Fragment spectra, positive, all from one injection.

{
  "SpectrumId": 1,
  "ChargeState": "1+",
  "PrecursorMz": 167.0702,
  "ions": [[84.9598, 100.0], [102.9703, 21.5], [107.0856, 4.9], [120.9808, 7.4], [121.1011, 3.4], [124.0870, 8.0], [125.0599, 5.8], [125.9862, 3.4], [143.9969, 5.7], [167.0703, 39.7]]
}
C9H11O3+; most likely C9H10O3 as [M+H]+. No structure assigned. Much of the strong signal is not assigned to this ion. RT 140 s.

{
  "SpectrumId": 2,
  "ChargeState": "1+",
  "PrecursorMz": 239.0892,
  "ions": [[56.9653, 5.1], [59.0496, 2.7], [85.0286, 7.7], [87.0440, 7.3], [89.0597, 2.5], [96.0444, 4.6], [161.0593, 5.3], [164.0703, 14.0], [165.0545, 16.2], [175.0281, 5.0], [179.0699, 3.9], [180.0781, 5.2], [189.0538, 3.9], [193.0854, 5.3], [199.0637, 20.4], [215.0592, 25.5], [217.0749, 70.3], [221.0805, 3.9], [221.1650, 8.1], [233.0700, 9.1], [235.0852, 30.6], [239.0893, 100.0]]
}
Ion formula probably C10H16NaO5+. A better scan would help confirm this. Much of the strong signal is not assigned to this ion. RT 141 s.

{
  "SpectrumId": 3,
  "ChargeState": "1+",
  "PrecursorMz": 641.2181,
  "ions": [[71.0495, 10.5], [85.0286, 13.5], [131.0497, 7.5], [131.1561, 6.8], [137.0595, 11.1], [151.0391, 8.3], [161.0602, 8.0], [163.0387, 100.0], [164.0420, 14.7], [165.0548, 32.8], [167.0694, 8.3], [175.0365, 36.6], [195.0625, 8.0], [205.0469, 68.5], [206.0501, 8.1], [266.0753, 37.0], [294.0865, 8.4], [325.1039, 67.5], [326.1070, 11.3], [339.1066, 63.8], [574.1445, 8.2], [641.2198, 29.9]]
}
By mass alone: 85.0286 C4H5O2+, 71.0495 C4H7O+. RT 141 s.

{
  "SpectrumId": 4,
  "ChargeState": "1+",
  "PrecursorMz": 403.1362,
  "ions": [[131.0489, 4.3, "C9H7O+"], [137.0596, 6.1], [151.0389, 3.2, "C8H7O3+"], [163.0750, 2.7, "C10H11O2+"], [165.0549, 3.1, "C9H9O3+"], [167.0703, 9.5, "C9H11O3+"], [181.0498, 2.5], [191.0312, 2.8, "C8H8NaO4+"], [206.0549, 62.9, "C9H11NaO4+•"], [207.0625, 10.3, "C9H12NaO4+"], [403.1359, 100.0, "C19H24NaO8+ (precursor)"]]
}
[M+Na]+ of C19H24O8; a weak lead is COc1cc(C(O)C(CO)Oc2c(OC)cc(CO)cc2OC)ccc1O or something close to it. (p = 0.52). RT 142 s.
Candidates for C19H24O8 [M+Na]+, with the chance of each: COc1cc(C(O)C(CO)Oc2c(OC)cc(CO)cc2OC)ccc1O: 0.39; none of these: 0.61

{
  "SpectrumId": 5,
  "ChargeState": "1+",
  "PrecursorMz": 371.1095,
  "ions": [[69.0337, 5.7, "C4H5O+"], [85.0284, 7.7, "C4H5O2+"], [107.0492, 3.6, "C7H7O+"], [133.1012, 7.5, "C10H13+"], [137.0596, 28.3], [137.0957, 5.7, "C9H13O+"], [149.0599, 9.5, "C9H9O2+"], [151.0393, 5.3, "C8H7O3+"], [159.0805, 7.0, "C11H11O+"], [165.0550, 6.1, "C9H9O3+"], [167.0704, 19.0, "C9H11O3+"], [177.0543, 6.1, "C10H9O3+"], [181.0858, 3.3, "C10H13O3+"], [187.0752, 12.0, "C12H11O2+"], [193.0858, 6.4, "C11H13O3+"], [217.0858, 27.4, "C13H13O3+"], [247.0955, 6.4, "C14H15O4+"], [249.0910, 3.4, "C17H13O2+"], [265.0700, 6.9, "C13H13O6+"], [300.0980, 3.6], [353.1390, 9.9], [371.1099, 100.0, "C18H20NaO7+ (precursor)"]]
}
C18H20NaO7+; most likely C18H20O7 as [M+Na]+. No structure assigned. (p = 0.76). RT 143 s.

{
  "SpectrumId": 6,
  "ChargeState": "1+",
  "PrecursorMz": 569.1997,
  "ions": [[71.0495, 12.9, "C4H7O+"], [85.0284, 22.0, "C4H5O2+"], [129.0545, 7.5, "C6H9O3+"], [137.0596, 12.4], [145.0282, 8.8, "C9H5O2+"], [147.0439, 10.7, "C9H7O2+"], [151.0391, 9.0, "C8H7O3+"], [161.0961, 15.5, "C11H13O+"], [165.0908, 17.7, "C10H13O2+"], [167.0701, 11.8, "C9H11O3+"], [175.0752, 11.6, "C11H11O2+"], [177.0546, 72.1, "C10H9O3+"], [189.0910, 12.8, "C12H13O2+"], [193.0857, 9.8, "C11H13O3+"], [205.0470, 23.9, "C9H10NaO4+"], [207.1016, 21.9, "C12H15O3+"], [219.0631, 100.0, "C10H12NaO4+"], [219.1013, 83.9, "C13H15O3+"], [220.0659, 11.9], [225.1118, 9.7, "C12H17O4+"], [249.1117, 20.2, "C14H17O4+"], [569.2000, 49.4, "C28H34NaO11+ (precursor)"]]
}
C28H34NaO11+; most likely C28H34O11 as [M+Na]+. No structure assigned. A better scan would help confirm this. (p = 0.87). RT 143 s.

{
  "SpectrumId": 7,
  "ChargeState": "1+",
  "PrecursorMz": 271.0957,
  "ions": [[91.0542, 10.4, "C7H7+"], [107.0492, 6.8, "C7H7O+"], [119.0491, 14.0, "C8H7O+"], [121.0648, 6.5, "C8H9O+"], [137.0595, 7.6], [153.0696, 13.2, "C12H9+"], [155.0856, 14.6, "C12H11+"], [165.0545, 31.0, "C9H9O3+"], [165.0698, 49.4, "C13H9+"], [166.0734, 7.3], [181.0647, 9.6, "C13H9O+ (loss of C3H6O3)"], [183.0803, 51.8, "C13H11O+ (loss of C3H4O3)"], [184.0837, 7.2], [193.0639, 17.2, "C14H9O+ (loss of C2H6O3)"], [207.0451, 5.9], [211.0754, 53.2, "C14H11O2+ (loss of C2H4O2)"], [212.0793, 12.2], [221.0598, 19.7, "C15H9O2+ (loss of CH6O2)"], [225.0915, 6.0, "C15H13O2+ (loss of CH2O2)"], [228.0786, 6.7, "C14H12O3+•"], [239.0703, 10.7, "C15H11O3+ (loss of CH4O)"], [271.0959, 100.0, "C16H15O4+ (precursor)"]]
}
[M+H]+ of C16H14O4; a weak lead is COc1cc(C=Cc2ccc(O)c(C=O)c2)ccc1O or something close to it. Likely class: Stilbenes. (p = 0.50). RT 144 s.
Candidates for C16H14O4 [M+H]+, with the chance of each: COc1cc(C=Cc2ccc(O)c(C=O)c2)ccc1O: 0.12; COc1cc(C=Cc2ccc(O)cc2)cc(C=O)c1O (in silico): 0.05; none of these: 0.83

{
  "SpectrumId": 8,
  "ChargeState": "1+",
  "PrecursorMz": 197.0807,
  "ions": [[79.0545, 4.1, "C6H7+"], [91.0542, 6.7, "C7H7+"], [93.0698, 3.6], [95.0491, 3.6], [105.0698, 16.7, "C8H9+ (loss of C2H4O4)"], [107.0855, 4.6, "C8H11+ (loss of C2H2O4)"], [109.0648, 11.2, "C7H9O+ (loss of C3H4O3)"], [123.0440, 9.4, "C7H7O2+ (loss of C3H6O2)"], [133.0287, 3.6], [133.0648, 22.7, "C9H9O+ (loss of CH2O2 + H2O)"], [137.0597, 24.1], [140.0467, 52.9, "C7H8O3+•"], [141.0501, 4.1], [151.0756, 5.8, "C9H11O2+ (loss of CH2O2)"], [155.0703, 100.0, "C8H11O3+ (loss of C2H2O)"], [156.0738, 10.1], [165.0547, 10.1, "C9H9O3+ (loss of CH4O)"], [173.0813, 3.6], [178.0583, 3.5], [179.0705, 3.7], [179.1063, 3.7], [197.0807, 23.8, "C10H13O4+ (precursor)"]]
}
C10H13O4+; most likely C10H12O4 as [M+H]+. No structure assigned. A better scan would help confirm this. (p = 0.75). RT 145 s.

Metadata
Source: Mus musculus
Acquired on: Q Exactive
Study design: Untargeted metabolomics of mice exposed to sleep disruption.
Preparation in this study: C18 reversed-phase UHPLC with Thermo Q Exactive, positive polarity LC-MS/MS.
Strain: C57BL/6N
Method: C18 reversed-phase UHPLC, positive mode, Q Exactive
Treatment: sleep disruption (group not specified)
Title: ONR MouseStudy
